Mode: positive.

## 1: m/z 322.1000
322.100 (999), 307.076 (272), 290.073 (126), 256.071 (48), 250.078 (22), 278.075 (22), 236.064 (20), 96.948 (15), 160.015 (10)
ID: Peaks explained: 278.075 C13H10F2N3O2+, 250.078 C15H9FN3+. C15H14F2N3O3+; most likely C15H13F2N3O3 as [M+H]+. No structure assigned. Retention 6.0 min.

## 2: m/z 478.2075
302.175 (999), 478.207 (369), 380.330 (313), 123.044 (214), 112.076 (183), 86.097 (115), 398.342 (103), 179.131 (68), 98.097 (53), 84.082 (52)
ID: The ion is C24H32NO9+. This scan alone may not settle the call. Retention 6.2 min.

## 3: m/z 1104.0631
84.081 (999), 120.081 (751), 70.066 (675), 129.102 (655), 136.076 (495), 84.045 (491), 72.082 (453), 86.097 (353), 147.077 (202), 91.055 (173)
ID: Fragments with one fitting formula: 136.076 C8H10NO+, 129.102 C6H13N2O+, 120.081 C8H10N+, 84.081 C5H10N+, 70.066 C4H8N+. Often a marker: 136.076 (tyrosine immonium), 120.081 (phenylalanine immonium), 84.081 (lysine or pipecolate immonium); isomers are possible. No formula scored well. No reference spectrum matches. Retention 7.1 min.

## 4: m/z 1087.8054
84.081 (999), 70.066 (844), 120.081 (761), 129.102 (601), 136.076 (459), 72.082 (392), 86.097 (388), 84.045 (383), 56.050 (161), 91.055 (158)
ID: Fragments with one fitting formula: 136.076 C8H10NO+, 129.102 C6H13N2O+, 120.081 C8H10N+, 84.081 C5H10N+, 70.066 C4H8N+. Often a marker: 136.076 (tyrosine immonium), 120.081 (phenylalanine immonium), 84.081 (lysine or pipecolate immonium); isomers are possible. No formula scored well. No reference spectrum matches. Retention 7.1 min.

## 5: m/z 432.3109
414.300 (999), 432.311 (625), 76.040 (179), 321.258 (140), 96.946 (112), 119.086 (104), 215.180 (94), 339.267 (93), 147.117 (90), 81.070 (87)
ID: Fragment formulas: 215.180 C16H23+, 119.086 C9H11+, 76.040 C2H6NO2+. The ion is C26H42NO4+. Retention 7.1 min.

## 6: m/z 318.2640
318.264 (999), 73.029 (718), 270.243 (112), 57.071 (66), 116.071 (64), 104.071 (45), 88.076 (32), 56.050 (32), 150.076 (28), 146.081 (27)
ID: Assigned ions: 73.029 C3H5O2+, 57.071 C4H9+. Ion formula probably C17H36NO4+. Confidence 0.88. Retention 7.5 min.

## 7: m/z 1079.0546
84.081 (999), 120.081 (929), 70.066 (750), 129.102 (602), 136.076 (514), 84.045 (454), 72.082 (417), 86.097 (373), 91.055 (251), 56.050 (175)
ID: Fragments with one fitting formula: 136.076 C8H10NO+, 129.102 C6H13N2O+, 120.081 C8H10N+, 84.081 C5H10N+, 70.066 C4H8N+. Often a marker: 136.076 (tyrosine immonium), 120.081 (phenylalanine immonium), 84.081 (lysine or pipecolate immonium); isomers are possible. No formula scored well. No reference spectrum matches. Retention 8.0 min.

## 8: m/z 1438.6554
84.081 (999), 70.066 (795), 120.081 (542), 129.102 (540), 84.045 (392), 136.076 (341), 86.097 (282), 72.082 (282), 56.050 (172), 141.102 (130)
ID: Fragments with one fitting formula: 129.102 C6H13N2O+, 120.081 C8H10N+, 84.081 C5H10N+, 84.045 C4H6NO+, 70.066 C4H8N+. Often a marker: 120.081 (phenylalanine immonium), 84.081 (lysine or pipecolate immonium), 84.045 (glutamate or glutamine fragment); isomers are possible. No formula scored well. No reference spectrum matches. Retention 8.3 min.

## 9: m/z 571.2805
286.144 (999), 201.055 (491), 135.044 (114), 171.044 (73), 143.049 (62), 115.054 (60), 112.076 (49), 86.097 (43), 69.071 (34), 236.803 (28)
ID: Assigned ions: 201.055 C12H9O3+, 171.044 C11H7O2+, 143.049 C10H7O+, 135.044 C8H7O2+, 115.054 C9H7+, 112.076 C6H10NO+. The ion is C34H39N2O6+. Retention 8.9 min.

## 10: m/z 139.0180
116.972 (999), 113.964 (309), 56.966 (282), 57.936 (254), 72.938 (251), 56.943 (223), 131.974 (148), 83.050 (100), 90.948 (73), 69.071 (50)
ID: Reads as inorganic or metal-containing ion. Confidence 0.80. Retention 9.0 min.

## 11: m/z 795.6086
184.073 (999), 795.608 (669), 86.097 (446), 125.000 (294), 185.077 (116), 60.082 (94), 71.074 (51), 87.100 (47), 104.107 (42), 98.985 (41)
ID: Likely the lipid PC O-38:5 (C46H84NO7P, [M+H]+). The selected precursor is its M+1 isotope peak. Confidence 0.86. Retention 12.1 min.

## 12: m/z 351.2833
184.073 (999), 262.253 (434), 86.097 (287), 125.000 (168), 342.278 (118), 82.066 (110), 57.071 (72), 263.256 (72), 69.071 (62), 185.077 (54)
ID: Fragments with one fitting formula: 86.097 C5H12N+, 82.066 C5H8N+. No formula scored well. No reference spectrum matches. Retention 13.5 min.

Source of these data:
Organism or sample type: Homo sapiens
Study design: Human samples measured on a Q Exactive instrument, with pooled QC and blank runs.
Method: Q Exactive
Dataset: data grenoble-08-06-2020-blabla
Keywords: chu
MassIVE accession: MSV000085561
